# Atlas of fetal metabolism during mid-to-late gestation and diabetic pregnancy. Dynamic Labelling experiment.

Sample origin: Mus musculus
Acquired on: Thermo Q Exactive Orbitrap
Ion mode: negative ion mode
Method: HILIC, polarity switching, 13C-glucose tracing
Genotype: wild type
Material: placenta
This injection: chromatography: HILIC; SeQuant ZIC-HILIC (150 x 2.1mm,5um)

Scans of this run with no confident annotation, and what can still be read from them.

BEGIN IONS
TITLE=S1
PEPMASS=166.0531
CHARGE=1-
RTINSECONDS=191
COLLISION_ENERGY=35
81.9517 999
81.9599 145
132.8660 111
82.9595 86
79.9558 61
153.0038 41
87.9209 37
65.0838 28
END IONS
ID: Reads as inorganic or metal-containing ion.

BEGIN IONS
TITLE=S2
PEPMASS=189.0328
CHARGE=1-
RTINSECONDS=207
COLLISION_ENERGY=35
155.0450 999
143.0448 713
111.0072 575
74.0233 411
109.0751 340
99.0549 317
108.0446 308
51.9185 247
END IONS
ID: The ion is C6H9N2O3S-. A better scan would help confirm this.

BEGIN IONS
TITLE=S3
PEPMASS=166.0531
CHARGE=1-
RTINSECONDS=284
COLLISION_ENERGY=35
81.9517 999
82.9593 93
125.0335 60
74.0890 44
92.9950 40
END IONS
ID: Reads as inorganic or metal-containing ion. A better scan would help confirm this.

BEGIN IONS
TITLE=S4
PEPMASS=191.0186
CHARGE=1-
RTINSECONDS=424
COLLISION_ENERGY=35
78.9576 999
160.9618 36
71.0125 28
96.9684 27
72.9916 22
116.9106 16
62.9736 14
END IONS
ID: The ion is C6H7O7-. A better scan would help confirm this. Some main peaks are unassigned, so the spectrum may be mixed.

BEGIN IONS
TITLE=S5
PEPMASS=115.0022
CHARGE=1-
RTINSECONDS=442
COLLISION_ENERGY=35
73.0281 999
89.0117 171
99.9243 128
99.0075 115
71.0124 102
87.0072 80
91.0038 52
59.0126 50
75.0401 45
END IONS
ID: Tentative composition C4H3O4-. Some main peaks are unassigned, so the spectrum may be mixed.

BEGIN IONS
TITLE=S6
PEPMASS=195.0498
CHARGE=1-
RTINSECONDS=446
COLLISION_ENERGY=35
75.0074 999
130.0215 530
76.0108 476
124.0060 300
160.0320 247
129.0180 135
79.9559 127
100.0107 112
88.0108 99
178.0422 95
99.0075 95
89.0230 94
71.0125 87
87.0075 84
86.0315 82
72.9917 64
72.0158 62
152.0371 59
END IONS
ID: The ion is C6H11O7-. Some main peaks are unassigned, so the spectrum may be mixed.

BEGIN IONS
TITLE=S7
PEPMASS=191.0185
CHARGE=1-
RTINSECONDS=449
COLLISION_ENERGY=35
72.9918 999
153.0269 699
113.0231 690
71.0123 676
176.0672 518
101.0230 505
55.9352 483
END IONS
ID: The ion is C6H7O7-. A better scan would help confirm this. Some main peaks are unassigned, so the spectrum may be mixed.

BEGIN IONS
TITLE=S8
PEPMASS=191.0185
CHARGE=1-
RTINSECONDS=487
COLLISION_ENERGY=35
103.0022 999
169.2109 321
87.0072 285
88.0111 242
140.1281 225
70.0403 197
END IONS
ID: The ion is C6H7O7-. A better scan would help confirm this. Some main peaks are unassigned, so the spectrum may be mixed.

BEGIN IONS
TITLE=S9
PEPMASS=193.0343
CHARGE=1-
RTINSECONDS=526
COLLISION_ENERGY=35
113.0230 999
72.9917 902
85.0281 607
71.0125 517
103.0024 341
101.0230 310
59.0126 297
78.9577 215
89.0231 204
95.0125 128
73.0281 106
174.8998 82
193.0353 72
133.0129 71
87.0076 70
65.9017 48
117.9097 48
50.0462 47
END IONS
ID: The ion is C6H9O7-. Another ion of the same compound would help confirm this.

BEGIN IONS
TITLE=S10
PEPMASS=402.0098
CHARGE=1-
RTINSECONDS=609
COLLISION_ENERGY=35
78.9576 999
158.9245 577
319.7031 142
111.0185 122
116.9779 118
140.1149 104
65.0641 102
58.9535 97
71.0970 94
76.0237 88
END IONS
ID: [M-H]- of C9H15N3O11P2; best candidate, uncertain: Cytidine 5'-diphosphate, N=c1ccn(C2OC(COP(=O)(O)OP(=O)(O)O)C(O)C2O)c(O)n1.
